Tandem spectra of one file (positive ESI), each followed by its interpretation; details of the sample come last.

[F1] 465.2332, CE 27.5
55.0550 = 13 [C4H7+]; 57.0342 = 15 [C3H5O+]; 67.0550 = 16 [C5H7+]; 69.0341 = 13 [C4H5O+]; 79.0547 = 21 [C6H7+]; 81.0340 = 48 [C5H5O+]; 81.0704 = 24 [C6H9+]; 83.0497 = 13 [C5H7O+]; 83.0860 = 14 [C6H11+]; 85.0289 = 34 [C4H5O2+]; 91.0546 = 24 [C7H7+]; 93.0702 = 19 [C7H9+]; 95.0495 = 20 [C6H7O+]; 97.0287 = 12 [C5H5O2+]; 105.0702 = 19 [C8H9+]; 119.0857 = 16 [C9H11+]; 183.0285 = 21 [C8H7O5+]; 193.1222 = 23 [C12H17O2+]; 211.1325 = 19 [C12H19O3+]; 285.1691 = 63 [C15H25O5+]; 303.0500 = 100; 303.0851 = 13
Result: Tentative composition C21H37O11+.

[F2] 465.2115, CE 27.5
91.0547 = 20 [C7H7+]; 93.0702 = 14 [C7H9+]; 107.0492 = 24 [C7H7O+]; 121.0648 = 16 [C8H9O+]; 123.0440 = 20 [C7H7O2+]; 129.0698 = 20 [C10H9+]; 137.0594 = 15 [C8H9O2+]; 140.0466 = 16 [C7H8O3+•]; 151.0751 = 20 [C9H11O2+]; 157.0643 = 15 [C11H9O+]; 161.0595 = 59 [C10H9O2+]; 161.0957 = 18 [C11H13O+]; 167.0700 = 100 [C9H11O3+]; 175.0750 = 16 [C11H11O2+]; 181.0855 = 50 [C10H13O3+]; 189.0905 = 55 [C12H13O2+]; 285.1115 = 17 [C17H17O4+]; 317.1369 = 14; 343.1532 = 19 [C20H23O5+]; 360.1556 = 20; 361.1637 = 69 [C20H25O6+]; 435.1999 = 16
Result: Likely formula C24H32O9 ([M+H]+, ion C24H33O9+).

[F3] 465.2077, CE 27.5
55.0187 = 9 [C3H3O+]; 57.0343 = 11 [C3H5O+]; 69.0342 = 28 [C4H5O+]; 70.0658 = 12 [C4H8N+]; 71.0498 = 49 [C4H7O+]; 81.0340 = 10 [C5H5O+]; 85.0289 = 39 [C4H5O2+]; 97.0287 = 17 [C5H5O2+]; 98.0603 = 71 [C5H8NO+]; 99.0443 = 42 [C5H7O2+]; 116.0707 = 36 [C5H10NO2+]; 127.0389 = 10 [C6H7O3+]; 138.0549 = 10 [C7H8NO2+]; 152.0706 = 8 [C8H10NO2+]; 176.0704 = 23 [C10H10NO2+]; 188.0914 = 15 [C8H14NO4+]; 190.0855 = 10 [C11H12NO2+]; 218.0806 = 15 [C12H12NO3+]; 235.1067 = 18; 250.1068 = 18 [C13H16NO4+]; 303.1545 = 71 [C13H23N2O6+]; 465.2073 = 100 [C19H33N2O11+ precursor]
Result: [M+H]+ of C19H32N2O11; a weak lead is COC1=C(NC(CCC(N)=O)COC2OC(CO)C(O)C(O)C2O)CC(O)(CO)CC1=O or something close to it.
Candidates for C19H32N2O11 [M+H]+, with the chance of each: 26% COC1=C(NC(CCC(N)=O)COC2OC(CO)C(O)C(O)C2O)CC(O)(CO)CC1=O; 13% COC1=C(NC(CCC(N)=O)COC2C(CO)OC(O)C(O)C2O)CC(O)(CO)CC1=O; 61% not listed

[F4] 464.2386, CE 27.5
55.0551 = 15 [C4H7+]; 72.0814 = 100 [C4H10N+]; 84.0813 = 13 [C5H10N+]; 119.0491 = 2; 136.0757 = 3; 147.0440 = 3; 156.1019 = 4; 160.0754 = 3; 165.0550 = 2; 182.0817 = 2; 184.0972 = 5 [C9H14NO3+]; 189.0907 = 13 [C12H13O2+]; 202.1225 = 17 [C13H16NO+]; 231.1011 = 9 [C14H15O3+]; 248.1276 = 12 [C14H18NO3+]; 281.1489 = 5 [C14H21N2O4+]; 283.1646 = 6 [C14H23N2O4+]; 347.1969 = 2; 365.1710 = 5 [C18H25N2O6+]; 436.2432 = 2; 464.2379 = 20 [C23H34N3O7+ precursor]
Result: Tentative composition C23H34N3O7+.

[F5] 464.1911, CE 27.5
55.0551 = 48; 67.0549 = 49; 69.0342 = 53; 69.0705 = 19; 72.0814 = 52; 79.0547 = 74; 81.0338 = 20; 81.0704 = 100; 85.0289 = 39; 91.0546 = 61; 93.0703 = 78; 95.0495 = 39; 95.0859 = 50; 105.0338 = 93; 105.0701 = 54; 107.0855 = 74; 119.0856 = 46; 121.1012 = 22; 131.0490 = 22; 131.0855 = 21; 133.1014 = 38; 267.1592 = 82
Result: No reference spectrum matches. Formula candidates: C23H30NO9+ (score 0.76, explains 95%). Assuming C23H30NO9+: peaks explained: 267.1592 C15H23O4+, 133.1014 C10H13+, 131.0855 C10H11+, 131.0490 C9H7O+, 121.1012 C9H13+, 119.0856 C9H11+, 107.0855 C8H11+, 105.0701 C8H9+, 105.0338 C7H5O+, 95.0859 C7H11+, 95.0495 C6H7O+, 93.0703 C7H9+, 91.0546 C7H7+, 85.0289 C4H5O2+, 81.0704 C6H9+, 81.0338 C5H5O+, 79.0547 C6H7+, 69.0705 C5H9+, 69.0342 C4H5O+, 67.0549 C5H7+, 55.0551 C4H7+.

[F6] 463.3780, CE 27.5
55.0550 = 43 [C4H7+]; 57.0707 = 10 [C4H9+]; 67.0548 = 8 [C5H7+]; 69.0706 = 40 [C5H9+]; 81.0703 = 25 [C6H9+]; 83.0496 = 58 [C5H7O+]; 83.0860 = 17 [C6H11+]; 92.0864 = 10; 92.0927 = 21; 93.0702 = 23 [C7H9+]; 95.0859 = 32 [C7H11+]; 107.0858 = 16 [C8H11+]; 109.0651 = 7 [C7H9O+]; 121.0648 = 40 [C8H9O+]; 127.0752 = 8 [C7H11O2+]; 135.0804 = 16 [C9H11O+]; 137.0960 = 10 [C9H13O+]; 139.0752 = 94 [C8H11O2+]; 163.0750 = 20 [C10H11O2+]; 181.0859 = 17 [C10H13O3+]; 445.3660 = 59; 463.3767 = 100 [C29H51O4+ precursor]
Result: Likely formula C29H50O4 ([M+H]+, ion C29H51O4+).
Candidates for C29H50O4 [M+H]+, with the chance of each: 7% Alpha-Tocospiro A, CC(=O)C1(O)C(C)=C(C)C(=O)C12CCC(C)(CCCC(C)CCCC(C)CCCC(C)C)O2; 6% CC1=C(C)C(=O)C(CCC(C)(O)CCCC(C)CCCC(C)CCCC(C)CO)=C(C)C1=O; 87% not listed

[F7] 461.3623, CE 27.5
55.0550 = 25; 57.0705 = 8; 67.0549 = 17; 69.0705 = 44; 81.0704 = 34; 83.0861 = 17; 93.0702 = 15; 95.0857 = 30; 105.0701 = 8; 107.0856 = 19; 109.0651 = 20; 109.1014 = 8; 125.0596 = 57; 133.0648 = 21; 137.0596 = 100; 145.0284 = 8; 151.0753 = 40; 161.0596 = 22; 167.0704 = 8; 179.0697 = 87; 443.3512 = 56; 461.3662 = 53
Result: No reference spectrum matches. No formula scored well. Fragments with one fitting formula: 125.0596 C7H9O2+, 109.1014 C8H13+, 109.0651 C7H9O+, 107.0856 C8H11+, 105.0701 C8H9+, 95.0857 C7H11+, 93.0702 C7H9+, 83.0861 C6H11+, 81.0704 C6H9+, 69.0705 C5H9+, 67.0549 C5H7+, 57.0705 C4H9+.

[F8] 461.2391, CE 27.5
55.0551 = 21 [C4H7+]; 72.0814 = 100 [C4H10N+]; 98.0967 = 13 [C6H12N+]; 105.0338 = 8 [C7H5O+]; 119.0490 = 7 [C8H7O+]; 136.0759 = 5 [C8H10NO+]; 147.0440 = 15 [C9H7O2+]; 148.0472 = 7; 156.0654 = 5 [C7H10NO3+]; 177.0544 = 4 [C10H9O3+]; 228.1012 = 5; 245.1283 = 16 [C14H17N2O2+]; 246.1125 = 8 [C14H16NO3+]; 273.1229 = 21 [C15H17N2O3+]; 291.1334 = 17 [C15H19N2O4+]; 299.1383 = 6 [C17H19N2O3+]; 319.1282 = 7 [C16H19N2O5+]; 362.1703 = 6 [C18H24N3O5+]; 390.2025 = 11 [C20H28N3O5+]; 418.1965 = 19 [C21H28N3O6+]; 444.2124 = 10 [C23H30N3O6+]; 461.2386 = 30 [C23H33N4O6+ precursor]
Result: Tentative composition C23H33N4O6+.

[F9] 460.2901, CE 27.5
71.0498 = 32 [C4H7O+]; 79.0547 = 21 [C6H7+]; 81.0705 = 25 [C6H9+]; 85.0290 = 24 [C4H5O2+]; 85.0653 = 100 [C5H9O+]; 91.0546 = 21 [C7H7+]; 93.0702 = 45 [C7H9+]; 95.0859 = 25 [C7H11+]; 105.0336 = 16 [C7H5O+]; 105.0702 = 48 [C8H9+]; 107.0857 = 28 [C8H11+]; 111.0807 = 89 [C7H11O+]; 119.0856 = 35 [C9H11+]; 135.0439 = 29 [C8H7O2+]; 145.1010 = 71 [C11H13+]; 147.1169 = 16 [C11H15+]; 157.1011 = 21 [C12H13+]; 159.1168 = 19 [C12H15+]; 163.0388 = 58 [C9H7O3+]; 164.0422 = 45; 171.1168 = 17 [C13H15+]; 245.1896 = 33 [C17H25O+]
Result: Tentative composition C23H42NO8+.

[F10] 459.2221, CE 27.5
67.0550 = 20 [C5H7+]; 69.0341 = 17 [C4H5O+]; 69.0706 = 18 [C5H9+]; 81.0704 = 26 [C6H9+]; 83.0497 = 12 [C5H7O+]; 85.0289 = 18 [C4H5O2+]; 93.0702 = 16 [C7H9+]; 95.0859 = 43 [C7H11+]; 105.0337 = 24 [C7H5O+]; 105.0702 = 11 [C8H9+]; 107.0859 = 24 [C8H11+]; 109.0650 = 13 [C7H9O+]; 109.1014 = 100 [C8H13+]; 119.0856 = 33 [C9H11+]; 121.1012 = 15 [C9H13+]; 123.0805 = 13 [C8H11O+]; 133.1011 = 20 [C10H13+]; 135.1167 = 87 [C10H15+]; 137.0958 = 13 [C9H13O+]; 175.1478 = 32 [C13H19+]; 193.1585 = 52 [C13H21O+]; 211.1690 = 47 [C13H23O2+]
Result: [M+H]+ of C22H34O10; a weak lead is CC1=CC(=O)CC(C)(C)C1CCC(C)OC1OC(COC(=O)CC(=O)O)C(O)C(O)C1O or something close to it. Likely class: Fatty Acyls.
Candidates for C22H34O10 [M+H]+, with the chance of each: 66% CC1=CC(=O)CC(C)(C)C1CCC(C)OC1OC(COC(=O)CC(=O)O)C(O)C(O)C1O; 34% not listed

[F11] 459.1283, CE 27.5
79.0548 = 2; 89.0390 = 9 [C7H5+]; 95.0495 = 7 [C6H7O+]; 105.0338 = 32 [C7H5O+]; 107.0494 = 3; 111.0440 = 2; 117.0336 = 13 [C8H5O+]; 135.0440 = 29 [C8H7O2+]; 145.0283 = 20 [C9H5O2+]; 163.0388 = 100 [C9H7O3+]; 261.0753 = 8 [C14H13O5+]; 319.0807 = 2; 441.1169 = 7 [C23H21O9+]
Result: [M+H]+ of C23H22O10; a weak lead is O=C(C=Cc1ccc(O)c(O)c1)OC1CC(O)(C(=O)O)CC(O)C1OC(=O)c1ccccc1 or something close to it. Likely class: Organooxygen compounds.
Candidates for C23H22O10 [M+H]+, with the chance of each: 24% O=C(C=Cc1ccc(O)c(O)c1)OC1CC(O)(C(=O)O)CC(O)C1OC(=O)c1ccccc1; 4% O=C(C=Cc1ccc(O)c(O)c1)OC1CC(O)(C(=O)O)CC(OC(=O)c2ccccc2)C1O (in silico); 72% not listed

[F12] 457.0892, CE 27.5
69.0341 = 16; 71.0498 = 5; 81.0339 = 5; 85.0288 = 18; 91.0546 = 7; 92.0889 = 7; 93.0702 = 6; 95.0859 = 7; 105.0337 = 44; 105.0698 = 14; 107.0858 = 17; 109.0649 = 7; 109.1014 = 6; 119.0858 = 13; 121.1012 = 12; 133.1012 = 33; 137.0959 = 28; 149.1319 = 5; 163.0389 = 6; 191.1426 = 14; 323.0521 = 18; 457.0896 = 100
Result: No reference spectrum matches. Formula candidates: C19H22O11P+ (score 0.32, explains 93%); C24H18NaO8+ (score 0.29, explains 88%). Fragments with one fitting formula: 137.0959 C9H13O+, 133.1012 C10H13+, 121.1012 C9H13+, 119.0858 C9H11+, 109.1014 C8H13+, 109.0649 C7H9O+, 107.0858 C8H11+, 105.0698 C8H9+, 95.0859 C7H11+, 93.0702 C7H9+, 91.0546 C7H7+, 85.0288 C4H5O2+, 81.0339 C5H5O+, 71.0498 C4H7O+, 69.0341 C4H5O+. Commonly read as 91.0546 (benzyl or tropylium), though other structures fit.

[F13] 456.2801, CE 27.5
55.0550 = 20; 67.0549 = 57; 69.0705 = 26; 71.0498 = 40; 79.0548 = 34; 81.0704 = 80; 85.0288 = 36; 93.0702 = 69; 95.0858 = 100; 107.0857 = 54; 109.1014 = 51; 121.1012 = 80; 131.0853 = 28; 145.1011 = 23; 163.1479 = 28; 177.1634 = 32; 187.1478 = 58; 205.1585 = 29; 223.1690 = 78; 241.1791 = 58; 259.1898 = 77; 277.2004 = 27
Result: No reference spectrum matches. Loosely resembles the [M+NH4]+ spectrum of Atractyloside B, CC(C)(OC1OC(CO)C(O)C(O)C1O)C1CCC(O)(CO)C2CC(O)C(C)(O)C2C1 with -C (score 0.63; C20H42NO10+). Formula candidates: C20H42NO10+ (score 0.73, explains 95%). Top candidate: [M+NH4]+ of C20H38O10. Assuming C20H42NO10+: main product ions: 277.2004 C14H29O5+, 259.1898 C14H27O4+, 241.1791 C14H25O3+, 223.1690 C14H23O2+, 205.1585 C14H21O+, 187.1478 C14H19+, 177.1634 C13H21+, 163.1479 C12H19+, 145.1011 C11H13+, 131.0853 C10H11+, 121.1012 C9H13+, 109.1014 C8H13+, 107.0857 C8H11+, 95.0858 C7H11+, 93.0702 C7H9+, 85.0288 C4H5O2+, 81.0704 C6H9+, 79.0548 C6H7+, 71.0498 C4H7O+, 69.0705 C5H9+, 67.0549 C5H7+, 55.0550 C4H7+.

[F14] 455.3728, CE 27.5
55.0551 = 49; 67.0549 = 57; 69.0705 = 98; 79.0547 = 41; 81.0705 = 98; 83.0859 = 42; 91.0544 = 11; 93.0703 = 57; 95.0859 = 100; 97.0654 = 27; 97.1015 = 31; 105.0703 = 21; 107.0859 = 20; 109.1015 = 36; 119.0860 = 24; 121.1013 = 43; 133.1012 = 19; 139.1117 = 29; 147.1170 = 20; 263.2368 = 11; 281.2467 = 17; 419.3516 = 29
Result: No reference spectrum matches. Formula candidates: C27H51O5+ (score 0.90, explains 91%). Top candidate: [M+H]+ of C27H50O5. Assuming C27H51O5+: peaks explained: 419.3516 C27H47O3+, 263.2368 C18H31O+, 147.1170 C11H15+, 139.1117 C9H15O+, 133.1012 C10H13+, 121.1013 C9H13+, 119.0860 C9H11+, 109.1015 C8H13+, 107.0859 C8H11+, 105.0703 C8H9+, 97.1015 C7H13+, 97.0654 C6H9O+, 95.0859 C7H11+, 93.0703 C7H9+, 91.0544 C7H7+, 83.0859 C6H11+, 81.0705 C6H9+, 79.0547 C6H7+, 69.0705 C5H9+, 67.0549 C5H7+, 55.0551 C4H7+. Mass differences fit 2 H2O to 419.3516.

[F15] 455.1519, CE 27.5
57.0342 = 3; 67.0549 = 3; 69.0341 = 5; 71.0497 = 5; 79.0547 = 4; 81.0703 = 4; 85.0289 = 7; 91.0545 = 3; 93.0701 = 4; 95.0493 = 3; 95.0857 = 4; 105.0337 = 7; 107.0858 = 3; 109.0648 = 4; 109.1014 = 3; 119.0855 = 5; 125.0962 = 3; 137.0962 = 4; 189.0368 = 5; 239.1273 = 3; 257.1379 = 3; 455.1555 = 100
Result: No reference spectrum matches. No formula scored well. Fragments with one fitting formula: 137.0962 C9H13O+, 125.0962 C8H13O+, 119.0855 C9H11+, 109.1014 C8H13+, 109.0648 C7H9O+, 107.0858 C8H11+, 95.0857 C7H11+, 95.0493 C6H7O+, 93.0701 C7H9+, 91.0545 C7H7+, 85.0289 C4H5O2+, 81.0703 C6H9+, 79.0547 C6H7+, 71.0497 C4H7O+, 69.0341 C4H5O+, 67.0549 C5H7+, 57.0342 C3H5O+. Commonly read as 91.0545 (benzyl or tropylium), though other structures fit.

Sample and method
Organism listed for the study: Prunus persica
Mass spectrometer: Q Exactive
Study: Reference metabolome of Prunus persica, several tissues, redundant spectra removed
